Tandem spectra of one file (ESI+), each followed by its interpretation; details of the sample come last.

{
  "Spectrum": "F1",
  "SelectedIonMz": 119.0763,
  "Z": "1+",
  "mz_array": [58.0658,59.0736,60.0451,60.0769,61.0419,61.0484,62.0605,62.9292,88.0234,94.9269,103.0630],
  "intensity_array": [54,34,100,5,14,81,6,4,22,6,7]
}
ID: Small ions: 58.0658 C3H8N+. Observed at 3.6 min.

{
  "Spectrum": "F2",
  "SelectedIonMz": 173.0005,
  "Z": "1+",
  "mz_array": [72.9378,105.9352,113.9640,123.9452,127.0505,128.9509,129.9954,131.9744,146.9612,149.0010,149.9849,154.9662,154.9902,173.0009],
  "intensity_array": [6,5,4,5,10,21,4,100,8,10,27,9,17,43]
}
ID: Likely inorganic or metal-containing ion. Observed at 3.6 min.

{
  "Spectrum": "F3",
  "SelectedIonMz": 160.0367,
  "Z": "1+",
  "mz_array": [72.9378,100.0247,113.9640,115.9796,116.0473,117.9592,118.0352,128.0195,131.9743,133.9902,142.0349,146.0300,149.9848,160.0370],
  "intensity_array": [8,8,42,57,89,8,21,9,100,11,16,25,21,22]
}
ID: The ion is C7H7NNaO2+. This ion alone may not settle the call. Some main peaks are unassigned, so the spectrum may be mixed. Observed at 3.6 min.

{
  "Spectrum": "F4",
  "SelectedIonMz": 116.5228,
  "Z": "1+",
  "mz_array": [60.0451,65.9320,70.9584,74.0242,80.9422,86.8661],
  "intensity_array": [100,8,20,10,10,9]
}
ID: No annotation. Observed at 3.6 min.

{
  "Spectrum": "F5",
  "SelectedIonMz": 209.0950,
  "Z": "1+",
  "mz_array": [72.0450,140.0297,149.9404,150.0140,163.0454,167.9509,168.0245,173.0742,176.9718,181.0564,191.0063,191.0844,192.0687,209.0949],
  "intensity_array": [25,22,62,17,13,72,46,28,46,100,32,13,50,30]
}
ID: Precursor loses NH3 to 192.0687, H2O to 191.0844, 2 H2O to 173.0742. Small ions: 72.0450 C3H6NO+. Observed at 3.6 min.

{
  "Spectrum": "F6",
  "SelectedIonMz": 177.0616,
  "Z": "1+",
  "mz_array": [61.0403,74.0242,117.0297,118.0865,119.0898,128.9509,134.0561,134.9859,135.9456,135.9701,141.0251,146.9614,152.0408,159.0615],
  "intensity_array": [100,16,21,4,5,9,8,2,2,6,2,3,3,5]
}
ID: Tentatively Allantoic acid, NC(=O)NC(NC(N)=O)C(=O)O (C4H8N4O4, [M+H]+). A better scan would help confirm this. Observed at 3.6 min.
Annotated peaks: 134.0561 = C3H8N3O3+ loss of HNCO; 117.0297 = C3H5N2O3+ loss of CH4N2O; 74.0242 = C2H4NO2+
Chance of each structure for C4H8N4O4 [M+H]+: Allantoic acid, NC(=O)NC(NC(N)=O)C(=O)O 0.61; other 0.39

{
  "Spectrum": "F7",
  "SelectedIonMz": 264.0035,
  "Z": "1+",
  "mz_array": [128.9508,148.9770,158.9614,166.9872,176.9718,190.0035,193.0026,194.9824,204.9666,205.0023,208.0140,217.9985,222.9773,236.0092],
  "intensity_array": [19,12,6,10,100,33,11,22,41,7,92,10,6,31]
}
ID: Likely inorganic or metal-containing ion. Observed at 3.6 min.

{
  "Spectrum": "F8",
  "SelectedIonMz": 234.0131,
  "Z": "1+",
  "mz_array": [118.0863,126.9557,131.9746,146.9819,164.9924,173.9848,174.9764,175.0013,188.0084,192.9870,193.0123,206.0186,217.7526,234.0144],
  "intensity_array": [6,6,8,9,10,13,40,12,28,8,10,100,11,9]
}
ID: Precursor loses CO to 206.0186, CH2O2 to 188.0084. Observed at 3.6 min.

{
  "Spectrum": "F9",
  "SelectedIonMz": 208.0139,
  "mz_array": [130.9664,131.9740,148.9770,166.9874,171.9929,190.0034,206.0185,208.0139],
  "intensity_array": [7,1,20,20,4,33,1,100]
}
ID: Likely inorganic or metal-containing ion. Observed at 3.6 min.

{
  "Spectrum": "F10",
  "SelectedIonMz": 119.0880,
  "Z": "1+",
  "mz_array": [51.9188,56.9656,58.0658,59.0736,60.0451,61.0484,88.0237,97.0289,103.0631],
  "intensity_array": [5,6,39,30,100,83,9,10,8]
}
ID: The ion at 60.0451 would be the monomer if this is a proton-bound dimer. Observed at 3.6 min.

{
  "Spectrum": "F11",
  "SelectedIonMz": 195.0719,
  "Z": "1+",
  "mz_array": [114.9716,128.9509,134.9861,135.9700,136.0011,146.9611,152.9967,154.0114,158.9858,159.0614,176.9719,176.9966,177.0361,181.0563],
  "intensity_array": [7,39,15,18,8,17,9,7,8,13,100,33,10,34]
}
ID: Ion formula probably C4H11N4O5+. This ion alone may not settle the call. Some main peaks are unassigned, so the spectrum may be mixed. Observed at 3.7 min.

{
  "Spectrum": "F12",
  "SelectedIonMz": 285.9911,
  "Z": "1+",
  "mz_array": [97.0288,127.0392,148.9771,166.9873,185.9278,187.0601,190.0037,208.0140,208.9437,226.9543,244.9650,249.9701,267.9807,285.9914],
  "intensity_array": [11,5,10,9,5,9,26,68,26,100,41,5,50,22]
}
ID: Likely inorganic or metal-containing ion. Observed at 3.7 min.

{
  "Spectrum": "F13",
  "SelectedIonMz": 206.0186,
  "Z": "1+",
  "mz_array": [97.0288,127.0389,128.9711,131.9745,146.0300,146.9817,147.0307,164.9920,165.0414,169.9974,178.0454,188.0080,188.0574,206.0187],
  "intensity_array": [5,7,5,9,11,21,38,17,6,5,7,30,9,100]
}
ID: Ion formula probably C4H10NNaO5P+. Observed at 3.7 min.
Annotated peaks: 206.0187 = C4H10NNaO5P+ precursor; 188.0080 = C4H8NNaO4P+ loss of H2O; 164.9920 = C2H7NaO5P+ loss of C2H3N; 146.9817 = C2H5NaO4P+ loss of C2H5NO; 128.9711 = C2H3NaO3P+ loss of C2H7NO2

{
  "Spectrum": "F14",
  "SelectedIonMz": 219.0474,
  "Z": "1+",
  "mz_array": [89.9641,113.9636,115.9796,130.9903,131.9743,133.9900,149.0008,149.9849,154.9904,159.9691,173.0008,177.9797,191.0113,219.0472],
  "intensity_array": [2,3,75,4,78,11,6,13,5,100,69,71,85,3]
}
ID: Ion formula probably C6H12NaO7+. This ion alone may not settle the call. Some main peaks are unassigned, so the spectrum may be mixed. Observed at 3.7 min.

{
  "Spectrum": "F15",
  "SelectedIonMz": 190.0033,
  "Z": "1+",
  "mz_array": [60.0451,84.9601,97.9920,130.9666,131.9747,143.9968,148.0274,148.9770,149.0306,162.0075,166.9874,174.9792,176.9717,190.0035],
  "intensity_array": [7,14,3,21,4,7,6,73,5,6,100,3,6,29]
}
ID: Likely inorganic or metal-containing ion. Observed at 3.7 min.

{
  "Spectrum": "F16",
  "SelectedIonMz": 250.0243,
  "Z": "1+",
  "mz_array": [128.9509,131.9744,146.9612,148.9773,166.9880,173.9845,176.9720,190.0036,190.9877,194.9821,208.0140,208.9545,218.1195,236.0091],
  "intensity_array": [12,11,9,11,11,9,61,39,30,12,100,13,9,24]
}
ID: Likely inorganic or metal-containing ion. Observed at 3.7 min.

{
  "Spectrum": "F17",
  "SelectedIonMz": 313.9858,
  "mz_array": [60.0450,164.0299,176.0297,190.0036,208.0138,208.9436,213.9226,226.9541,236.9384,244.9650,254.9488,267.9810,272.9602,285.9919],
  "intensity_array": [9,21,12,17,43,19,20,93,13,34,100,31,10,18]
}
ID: Likely inorganic or metal-containing ion. Observed at 3.7 min.

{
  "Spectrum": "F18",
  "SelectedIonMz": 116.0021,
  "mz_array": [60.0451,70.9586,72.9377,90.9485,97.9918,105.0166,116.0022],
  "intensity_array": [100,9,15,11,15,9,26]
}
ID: Precursor loses H2O to 97.9918. Observed at 3.7 min.

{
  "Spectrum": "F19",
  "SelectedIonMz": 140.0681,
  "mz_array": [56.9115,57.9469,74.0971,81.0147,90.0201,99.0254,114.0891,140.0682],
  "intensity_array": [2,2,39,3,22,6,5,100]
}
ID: Likely inorganic or metal-containing ion. A better scan would help confirm this. Observed at 3.7 min.

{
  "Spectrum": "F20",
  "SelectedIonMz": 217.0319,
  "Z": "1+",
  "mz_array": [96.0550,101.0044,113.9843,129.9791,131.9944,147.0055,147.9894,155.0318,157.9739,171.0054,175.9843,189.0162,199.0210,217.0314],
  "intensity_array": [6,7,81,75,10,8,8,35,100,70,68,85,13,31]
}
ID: Likely inorganic or metal-containing ion. A better scan would help confirm this. Observed at 3.7 min.

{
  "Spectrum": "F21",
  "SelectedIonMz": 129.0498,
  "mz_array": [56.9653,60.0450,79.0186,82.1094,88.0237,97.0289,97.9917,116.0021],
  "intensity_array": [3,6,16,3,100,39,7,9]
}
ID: Small ions: 60.0450 C2H6NO+. Observed at 3.7 min.

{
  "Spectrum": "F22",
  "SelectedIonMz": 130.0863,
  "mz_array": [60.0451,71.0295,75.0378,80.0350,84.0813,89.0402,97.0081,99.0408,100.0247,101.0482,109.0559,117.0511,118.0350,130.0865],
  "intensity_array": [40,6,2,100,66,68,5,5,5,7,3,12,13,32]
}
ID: C6H12NO2+; most likely C6H11NO2 as [M+H]+. No structure assigned. Some main peaks are unassigned, so the spectrum may be mixed. Observed at 3.7 min.

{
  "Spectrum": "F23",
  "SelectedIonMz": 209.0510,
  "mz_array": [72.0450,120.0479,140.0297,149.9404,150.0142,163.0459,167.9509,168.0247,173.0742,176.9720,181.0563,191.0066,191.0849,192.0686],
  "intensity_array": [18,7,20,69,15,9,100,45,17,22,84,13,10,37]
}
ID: Precursor loses CO to 181.0563, HCl to 173.0742. Observed at 3.7 min.

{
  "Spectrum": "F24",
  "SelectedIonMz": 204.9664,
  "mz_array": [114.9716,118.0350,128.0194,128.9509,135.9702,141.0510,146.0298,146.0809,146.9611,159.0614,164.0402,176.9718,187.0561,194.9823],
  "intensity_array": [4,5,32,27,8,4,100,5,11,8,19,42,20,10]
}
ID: Likely inorganic or metal-containing ion. Observed at 3.7 min.

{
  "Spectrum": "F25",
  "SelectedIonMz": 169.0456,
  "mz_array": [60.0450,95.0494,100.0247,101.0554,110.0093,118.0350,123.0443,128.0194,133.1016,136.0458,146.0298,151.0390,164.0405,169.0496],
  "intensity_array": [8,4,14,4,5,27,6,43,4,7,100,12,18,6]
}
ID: Probably not a sample metabolite as such: magnesium adduct ion, MgC5H9N2O3+. Observed at 3.7 min.

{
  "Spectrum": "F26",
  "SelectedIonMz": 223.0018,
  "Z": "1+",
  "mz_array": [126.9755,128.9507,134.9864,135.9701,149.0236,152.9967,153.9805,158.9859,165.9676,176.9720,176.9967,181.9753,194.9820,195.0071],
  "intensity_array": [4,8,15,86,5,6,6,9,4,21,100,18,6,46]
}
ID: Likely inorganic or metal-containing ion. Observed at 3.7 min.

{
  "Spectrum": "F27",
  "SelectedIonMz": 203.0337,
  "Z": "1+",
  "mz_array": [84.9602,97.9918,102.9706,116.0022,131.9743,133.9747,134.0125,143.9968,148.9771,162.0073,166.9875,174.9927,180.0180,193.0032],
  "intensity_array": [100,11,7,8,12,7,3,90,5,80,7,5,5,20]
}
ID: Probably not a sample metabolite as such: calcium adduct ion, CaC5H11N2O4+. Observed at 3.7 min.

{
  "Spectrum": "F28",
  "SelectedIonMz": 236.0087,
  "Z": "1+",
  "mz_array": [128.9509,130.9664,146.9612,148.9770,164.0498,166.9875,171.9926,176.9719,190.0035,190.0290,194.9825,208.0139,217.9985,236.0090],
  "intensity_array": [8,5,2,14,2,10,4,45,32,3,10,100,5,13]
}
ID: Likely inorganic or metal-containing ion. Observed at 3.7 min.

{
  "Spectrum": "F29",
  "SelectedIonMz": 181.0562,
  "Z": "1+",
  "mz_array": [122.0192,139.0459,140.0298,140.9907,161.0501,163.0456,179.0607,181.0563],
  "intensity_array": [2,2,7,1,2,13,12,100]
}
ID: Precursor loses H2O to 163.0456, HF to 161.0501, C2H2O to 139.0459. Observed at 3.8 min.

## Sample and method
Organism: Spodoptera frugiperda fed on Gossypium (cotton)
Mass spectrometer: Q Exactive
Preparation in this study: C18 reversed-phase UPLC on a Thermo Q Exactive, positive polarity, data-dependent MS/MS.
Material: larval faeces
Method: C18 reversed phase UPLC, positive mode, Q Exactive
Title: Massive Cotton pos gutcontent faeces
Accession: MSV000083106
